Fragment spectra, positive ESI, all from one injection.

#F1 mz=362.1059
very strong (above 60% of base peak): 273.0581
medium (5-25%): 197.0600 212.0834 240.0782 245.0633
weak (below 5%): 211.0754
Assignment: Ranked ion formulas (unconfirmed): C18H20NO5S+ (score 0.67, explains 84%). The first would be C18H19NO5S as [M+H]+. If C18H20NO5S+: assigned ions: 273.0581 C15H13O3S+, 245.0633 C14H13O2S+, 211.0754 C14H11O2+, 197.0600 C13H9O2+. Energy setting: 27.5.

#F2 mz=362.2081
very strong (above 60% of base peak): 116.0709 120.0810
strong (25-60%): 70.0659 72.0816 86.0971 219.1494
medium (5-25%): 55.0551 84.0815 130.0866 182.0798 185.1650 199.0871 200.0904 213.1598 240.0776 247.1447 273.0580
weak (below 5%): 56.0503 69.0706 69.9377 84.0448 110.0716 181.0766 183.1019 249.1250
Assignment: Ion C19H28N3O4+, likely [M+H]+ of C19H27N3O4; structure open. (p = 0.87). Energy setting: 27.5.
Assigned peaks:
- m/z 55.0551 C4H7+
- m/z 56.0503 C3H6N+
- m/z 69.0706 C5H9+
- m/z 70.0659 C4H8N+
- m/z 72.0816 C4H10N+
- m/z 84.0448 C4H6NO+
- m/z 84.0815 C5H10N+
- m/z 86.0971 C5H12N+
- m/z 110.0716 C5H8N3+
- m/z 116.0709 C5H10NO2+
- m/z 120.0810 C8H10N+
- m/z 130.0866 C6H12NO2+
- m/z 181.0766 C12H9N2+
- m/z 183.1019 C10H15O3+
- m/z 185.1650 C10H21N2O+
- m/z 199.0871 C12H11N2O+
- m/z 213.1598 C11H21N2O2+
- m/z 219.1494 C13H19N2O+
- m/z 247.1447 C14H19N2O2+
- m/z 249.1250 C13H17N2O3+
Ranked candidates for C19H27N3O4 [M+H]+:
- Val-Phe-Pro, CC(C)C(N)C(=O)NC(Cc1ccccc1)C(=O)N1CCCC1C(=O)O 0.43
- other 0.57

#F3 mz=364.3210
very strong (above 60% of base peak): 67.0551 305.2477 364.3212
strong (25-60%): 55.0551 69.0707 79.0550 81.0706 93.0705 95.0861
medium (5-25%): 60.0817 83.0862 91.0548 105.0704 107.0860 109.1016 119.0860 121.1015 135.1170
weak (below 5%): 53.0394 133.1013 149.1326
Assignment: Ion C23H42NO2+, likely [M]+ of C23H42NO2; structure open. (p = 0.85). Energy setting: 27.5.
Assigned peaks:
- m/z 53.0394 C4H5+
- m/z 55.0551 C4H7+
- m/z 60.0817 C3H10N+
- m/z 67.0551 C5H7+
- m/z 69.0707 C5H9+
- m/z 79.0550 C6H7+
- m/z 81.0706 C6H9+
- m/z 83.0862 C6H11+
- m/z 91.0548 C7H7+
- m/z 93.0705 C7H9+
- m/z 95.0861 C7H11+
- m/z 105.0704 C8H9+
- m/z 107.0860 C8H11+
- m/z 109.1016 C8H13+
- m/z 119.0860 C9H11+
- m/z 121.1015 C9H13+
- m/z 133.1013 C10H13+
- m/z 135.1170 C10H15+
- m/z 149.1326 C11H17+
- m/z 305.2477 C20H33O2+ (C3H9N lost)
- m/z 364.3212 precursor

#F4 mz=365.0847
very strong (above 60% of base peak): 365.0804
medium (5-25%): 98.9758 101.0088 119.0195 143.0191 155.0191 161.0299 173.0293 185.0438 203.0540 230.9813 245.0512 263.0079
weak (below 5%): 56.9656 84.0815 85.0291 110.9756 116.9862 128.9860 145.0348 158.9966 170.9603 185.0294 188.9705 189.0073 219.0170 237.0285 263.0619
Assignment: Fragments with one fitting formula: 85.0291 C4H5O2+, 84.0815 C5H10N+. Possible markers: 84.0815 (lysine or pipecolate immonium). Energy setting: 27.5.

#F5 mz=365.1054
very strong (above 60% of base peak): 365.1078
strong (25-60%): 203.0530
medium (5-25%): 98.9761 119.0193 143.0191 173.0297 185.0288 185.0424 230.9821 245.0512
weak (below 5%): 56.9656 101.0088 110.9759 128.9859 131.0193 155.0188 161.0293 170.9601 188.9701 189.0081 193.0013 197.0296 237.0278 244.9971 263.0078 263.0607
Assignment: Ion C12H22NaO11+, likely [M+Na]+ of C12H22O11; structure open. (p = 0.77). Energy setting: 27.5.
Assigned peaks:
- m/z 143.0191 C2H7O7+
- m/z 155.0188 C3H7O7+
- m/z 173.0297 C3H9O8+
- m/z 185.0288 C4H9O8+
- m/z 185.0424 C6H10NaO5+
- m/z 197.0296 C5H9O8+
- m/z 203.0530 C6H12NaO6+
- m/z 245.0512 C6H13O10+
- m/z 365.1078 precursor

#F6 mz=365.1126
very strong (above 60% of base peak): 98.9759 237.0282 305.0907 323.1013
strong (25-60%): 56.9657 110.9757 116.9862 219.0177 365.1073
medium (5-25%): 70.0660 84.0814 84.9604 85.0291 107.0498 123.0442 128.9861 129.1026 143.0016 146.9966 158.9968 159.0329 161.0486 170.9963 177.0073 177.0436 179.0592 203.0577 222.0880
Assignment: Probably not a sample metabolite as such: calcium adduct ion, CaC13H25O9+. (p = 0.72). Energy setting: 27.5.

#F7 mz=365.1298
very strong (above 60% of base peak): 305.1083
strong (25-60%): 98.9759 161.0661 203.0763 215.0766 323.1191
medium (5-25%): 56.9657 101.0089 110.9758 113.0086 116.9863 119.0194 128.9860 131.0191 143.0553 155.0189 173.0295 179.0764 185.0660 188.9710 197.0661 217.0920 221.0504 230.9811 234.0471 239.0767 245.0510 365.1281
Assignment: Neutral losses: C2H2O to 323.1191, C6H12O6 to 185.0660. Energy setting: 27.5.

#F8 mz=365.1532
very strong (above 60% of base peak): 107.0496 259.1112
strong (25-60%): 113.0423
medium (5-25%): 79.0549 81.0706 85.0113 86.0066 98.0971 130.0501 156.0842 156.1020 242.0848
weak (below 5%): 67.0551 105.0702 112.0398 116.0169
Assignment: Ion C18H25N2O4S+, likely [M+H]+ of C18H24N2O4S; structure open. (p = 0.76). Energy setting: 27.5.
Assigned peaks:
- m/z 67.0551 C5H7+
- m/z 79.0549 C6H7+
- m/z 81.0706 C6H9+
- m/z 85.0113 C4H5S+
- m/z 86.0066 C3H4NS+
- m/z 98.0971 C6H12N+
- m/z 105.0702 C8H9+
- m/z 107.0496 C7H7O+
- m/z 112.0398 C5H6NO2+
- m/z 113.0423 C6H9S+
- m/z 116.0169 C4H6NOS+
- m/z 130.0501 C5H8NO3+
- m/z 156.0842 C8H14NS+
- m/z 156.1020 C8H14NO2+
- m/z 242.0848 C11H16NO3S+
- m/z 259.1112 C11H19N2O3S+

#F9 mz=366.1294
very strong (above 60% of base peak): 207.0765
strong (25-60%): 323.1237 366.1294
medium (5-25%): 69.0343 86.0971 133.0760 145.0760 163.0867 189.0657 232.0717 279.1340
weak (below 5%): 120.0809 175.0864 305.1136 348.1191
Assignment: Ion C16H20N3O7+, likely [M+H]+ of C16H19N3O7; structure open. (p = 0.80). Energy setting: 27.5.
Assigned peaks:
- m/z 69.0343 C4H5O+
- m/z 86.0971 C5H12N+
- m/z 120.0809 C8H10N+
- m/z 133.0760 C8H9N2+
- m/z 145.0760 C9H9N2+
- m/z 163.0867 C9H11N2O+
- m/z 175.0864 C10H11N2O+
- m/z 189.0657 C10H9N2O2+
- m/z 207.0765 C10H11N2O3+
- m/z 232.0717 C11H10N3O3+
- m/z 279.1340 C14H19N2O4+ (C2HNO3 lost)
- m/z 305.1136 C15H17N2O5+ (CH3NO2 lost)
- m/z 323.1237 C15H19N2O6+ (HNCO lost)
- m/z 348.1191 C16H18N3O6+ (H2O lost)
- m/z 366.1294 precursor

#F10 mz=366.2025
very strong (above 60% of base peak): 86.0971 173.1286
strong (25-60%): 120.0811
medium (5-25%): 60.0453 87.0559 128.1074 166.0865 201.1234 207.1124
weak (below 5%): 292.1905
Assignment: [M+H]+ of C18H27N3O5; a weak lead is Ser-Leu-Phe, CC(C)CC(NC(=O)C(N)CO)C(=O)NC(Cc1ccccc1)C(=O)O or something close to it. (p = 0.53). Energy setting: 27.5.
Assigned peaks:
- m/z 60.0453 C2H6NO+
- m/z 86.0971 C5H12N+
- m/z 87.0559 C3H7N2O+
- m/z 120.0811 C8H10N+
- m/z 128.1074 C7H14NO+
- m/z 166.0865 C9H12NO2+
- m/z 173.1286 C8H17N2O2+
- m/z 201.1234 C9H17N2O3+
Ranked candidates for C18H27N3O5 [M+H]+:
- Ser-Leu-Phe, CC(C)CC(NC(=O)C(N)CO)C(=O)NC(Cc1ccccc1)C(=O)O 0.26
- Ser-Ile-Phe, CCC(C)C(NC(=O)C(N)CO)C(=O)NC(Cc1ccccc1)C(=O)O 0.07
- other 0.67

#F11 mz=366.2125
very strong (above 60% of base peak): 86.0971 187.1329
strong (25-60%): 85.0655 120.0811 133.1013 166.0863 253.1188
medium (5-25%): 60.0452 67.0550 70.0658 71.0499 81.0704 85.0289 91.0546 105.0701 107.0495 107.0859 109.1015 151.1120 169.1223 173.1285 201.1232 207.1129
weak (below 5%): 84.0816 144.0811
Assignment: Ion formula probably C16H32NO8+. (p = 0.70). Energy setting: 27.5.
Assigned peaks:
- m/z 67.0550 C5H7+
- m/z 71.0499 C4H7O+
- m/z 81.0704 C6H9+
- m/z 85.0289 C4H5O2+
- m/z 85.0655 C5H9O+
- m/z 91.0546 C7H7+
- m/z 105.0701 C8H9+
- m/z 107.0495 C7H7O+
- m/z 107.0859 C8H11+
- m/z 109.1015 C8H13+
- m/z 133.1013 C10H13+
- m/z 151.1120 C10H15O+
- m/z 166.0863 C9H12NO2+
- m/z 169.1223 C10H17O2+
- m/z 187.1329 C10H19O3+

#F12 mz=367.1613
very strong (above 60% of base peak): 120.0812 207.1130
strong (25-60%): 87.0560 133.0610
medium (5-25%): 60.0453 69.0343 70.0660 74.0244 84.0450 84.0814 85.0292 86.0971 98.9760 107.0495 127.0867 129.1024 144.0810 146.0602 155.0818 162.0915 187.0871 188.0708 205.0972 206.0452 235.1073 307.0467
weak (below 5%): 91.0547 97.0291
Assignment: [M+H]+ of C16H22N4O6; a weak lead is Ser-Phe-Asn, NC(=O)CC(NC(=O)C(Cc1ccccc1)NC(=O)C(N)CO)C(=O)O or something close to it. (p = 0.51). Energy setting: 27.5.
Assigned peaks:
- m/z 60.0453 C2H6NO+
- m/z 69.0343 C4H5O+
- m/z 70.0660 C4H8N+
- m/z 74.0244 C2H4NO2+
- m/z 84.0450 C4H6NO+
- m/z 84.0814 C5H10N+
- m/z 85.0292 C4H5O2+
- m/z 86.0971 C5H12N+
- m/z 87.0560 C3H7N2O+
- m/z 91.0547 C7H7+
- m/z 97.0291 C5H5O2+
- m/z 107.0495 C7H7O+
- m/z 120.0812 C8H10N+
- m/z 127.0867 C6H11N2O+
- m/z 129.1024 C6H13N2O+
- m/z 133.0610 C4H9N2O3+
- m/z 144.0810 C10H10N+
- m/z 146.0602 C9H8NO+
- m/z 155.0818 C7H11N2O2+
- m/z 162.0915 C10H12NO+
- m/z 187.0871 C11H11N2O+
- m/z 188.0708 C11H10NO2+
- m/z 205.0972 C11H13N2O2+
- m/z 206.0452 C10H8NO4+
- m/z 207.1130 C11H15N2O2+
Ranked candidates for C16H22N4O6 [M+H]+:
- Ser-Phe-Asn, NC(=O)CC(NC(=O)C(Cc1ccccc1)NC(=O)C(N)CO)C(=O)O 0.51
- other 0.49

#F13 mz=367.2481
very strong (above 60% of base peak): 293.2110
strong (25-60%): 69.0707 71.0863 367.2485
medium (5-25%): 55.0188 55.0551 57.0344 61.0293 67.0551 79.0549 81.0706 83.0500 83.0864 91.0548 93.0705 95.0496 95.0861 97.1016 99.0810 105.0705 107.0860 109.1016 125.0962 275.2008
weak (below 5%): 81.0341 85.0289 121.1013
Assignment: Composition C21H35O5+; not identified further. (p = 0.96). Energy setting: 27.5.
Assigned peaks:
- m/z 55.0188 C3H3O+
- m/z 55.0551 C4H7+
- m/z 57.0344 C3H5O+
- m/z 61.0293 C2H5O2+
- m/z 67.0551 C5H7+
- m/z 69.0707 C5H9+
- m/z 71.0863 C5H11+
- m/z 79.0549 C6H7+
- m/z 81.0341 C5H5O+
- m/z 81.0706 C6H9+
- m/z 83.0500 C5H7O+
- m/z 83.0864 C6H11+
- m/z 85.0289 C4H5O2+
- m/z 91.0548 C7H7+
- m/z 93.0705 C7H9+
- m/z 95.0496 C6H7O+
- m/z 95.0861 C7H11+
- m/z 97.1016 C7H13+
- m/z 99.0810 C6H11O+
- m/z 105.0705 C8H9+
- m/z 107.0860 C8H11+
- m/z 109.1016 C8H13+
- m/z 121.1013 C9H13+
- m/z 125.0962 C8H13O+
- m/z 275.2008 C18H27O2+ (C3H8O3 lost)
- m/z 367.2485 precursor

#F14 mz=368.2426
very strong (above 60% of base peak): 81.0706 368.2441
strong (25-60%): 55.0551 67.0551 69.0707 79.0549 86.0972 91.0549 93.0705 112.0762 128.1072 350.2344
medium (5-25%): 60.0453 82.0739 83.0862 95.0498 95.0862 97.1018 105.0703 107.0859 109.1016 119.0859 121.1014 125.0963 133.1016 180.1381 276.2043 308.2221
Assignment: Ion formula probably C20H34NO5+. (p = 0.54). Energy setting: 27.5.
Assigned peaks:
- m/z 55.0551 C4H7+
- m/z 60.0453 C2H6NO+
- m/z 67.0551 C5H7+
- m/z 69.0707 C5H9+
- m/z 79.0549 C6H7+
- m/z 81.0706 C6H9+
- m/z 83.0862 C6H11+
- m/z 86.0972 C5H12N+
- m/z 91.0549 C7H7+
- m/z 93.0705 C7H9+
- m/z 95.0498 C6H7O+
- m/z 95.0862 C7H11+
- m/z 97.1018 C7H13+
- m/z 105.0703 C8H9+
- m/z 107.0859 C8H11+
- m/z 109.1016 C8H13+
- m/z 112.0762 C6H10NO+
- m/z 119.0859 C9H11+
- m/z 121.1014 C9H13+
- m/z 125.0963 C8H13O+
- m/z 128.1072 C7H14NO+
- m/z 133.1016 C10H13+
- m/z 180.1381 C11H18NO+
- m/z 308.2221 C18H30NO3+ (C2H4O2 lost)
- m/z 350.2344 C20H32NO4+ (H2O lost)
- m/z 368.2441 precursor

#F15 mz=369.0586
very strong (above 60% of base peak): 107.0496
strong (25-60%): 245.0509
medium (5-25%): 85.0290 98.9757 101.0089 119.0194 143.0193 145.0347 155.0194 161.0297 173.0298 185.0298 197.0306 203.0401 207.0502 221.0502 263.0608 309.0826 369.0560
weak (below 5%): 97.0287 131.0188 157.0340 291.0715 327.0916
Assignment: Fragments with one fitting formula: 107.0496 C7H7O+, 85.0290 C4H5O2+. Energy setting: 27.5.

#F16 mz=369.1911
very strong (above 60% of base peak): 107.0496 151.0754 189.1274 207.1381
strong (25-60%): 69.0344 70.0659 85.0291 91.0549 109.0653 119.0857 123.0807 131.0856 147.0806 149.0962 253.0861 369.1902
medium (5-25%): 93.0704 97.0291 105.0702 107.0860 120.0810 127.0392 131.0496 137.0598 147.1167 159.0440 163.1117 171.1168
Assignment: Neutral losses: C6H10O5 to 207.1381, C6H12O6 to 189.1274. Fragments with one fitting formula: 149.0962 C10H13O+, 147.0806 C10H11O+, 131.0856 C10H11+, 127.0392 C6H7O3+, 123.0807 C8H11O+, 120.0810 C8H10N+, 119.0857 C9H11+, 109.0653 C7H9O+, 107.0860 C8H11+, 107.0496 C7H7O+, 105.0702 C8H9+, 97.0291 C5H5O2+, 93.0704 C7H9+, 91.0549 C7H7+, 85.0291 C4H5O2+. Possible markers: 120.0810 (phenylalanine immonium), 91.0549 (benzyl or tropylium). Energy setting: 27.5.

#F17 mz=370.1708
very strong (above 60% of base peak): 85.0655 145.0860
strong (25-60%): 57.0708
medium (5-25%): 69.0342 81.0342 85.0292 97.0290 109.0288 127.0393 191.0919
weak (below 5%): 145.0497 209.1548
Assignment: Ion formula probably C14H28NO10+. (p = 0.75). Energy setting: 27.5.
Assigned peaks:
- m/z 57.0708 C4H9+
- m/z 69.0342 C4H5O+
- m/z 81.0342 C5H5O+
- m/z 85.0292 C4H5O2+
- m/z 85.0655 C5H9O+
- m/z 97.0290 C5H5O2+
- m/z 109.0288 C6H5O2+
- m/z 127.0393 C6H7O3+
- m/z 145.0497 C6H9O4+
- m/z 145.0860 C7H13O3+
- m/z 191.0919 C8H15O5+
- m/z 209.1548 C13H21O2+

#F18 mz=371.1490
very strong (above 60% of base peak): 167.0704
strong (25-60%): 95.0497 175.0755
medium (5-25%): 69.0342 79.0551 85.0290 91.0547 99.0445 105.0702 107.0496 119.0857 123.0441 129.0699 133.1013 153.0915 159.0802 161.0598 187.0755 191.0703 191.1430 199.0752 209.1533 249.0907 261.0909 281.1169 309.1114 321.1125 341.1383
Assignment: Probably not a sample metabolite as such: calcium adduct ion, CaC13H28N2O6Na+. (p = 0.51). Energy setting: 27.5.

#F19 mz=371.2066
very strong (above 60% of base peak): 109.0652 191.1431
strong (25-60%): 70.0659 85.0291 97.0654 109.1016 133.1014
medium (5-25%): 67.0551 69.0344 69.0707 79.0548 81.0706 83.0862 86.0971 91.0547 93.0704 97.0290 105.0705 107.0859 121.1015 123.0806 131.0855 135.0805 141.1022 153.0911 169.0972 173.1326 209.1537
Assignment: Neutral losses: C6H10O5 to 209.1537, C6H12O6 to 191.1431. Fragments with one fitting formula: 173.1326 C13H17+, 135.0805 C9H11O+, 133.1014 C10H13+, 131.0855 C10H11+, 123.0806 C8H11O+, 121.1015 C9H13+, 109.1016 C8H13+, 109.0652 C7H9O+, 107.0859 C8H11+, 105.0705 C8H9+, 97.0654 C6H9O+, 97.0290 C5H5O2+, 93.0704 C7H9+, 91.0547 C7H7+, 86.0971 C5H12N+, 85.0291 C4H5O2+, 83.0862 C6H11+, 81.0706 C6H9+, 79.0548 C6H7+. Possible markers: 86.0971 (leucine or isoleucine immonium). Energy setting: 27.5.

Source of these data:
Species named by the depositors: Bletilla striata
Acquired on: Q Exactive
Title: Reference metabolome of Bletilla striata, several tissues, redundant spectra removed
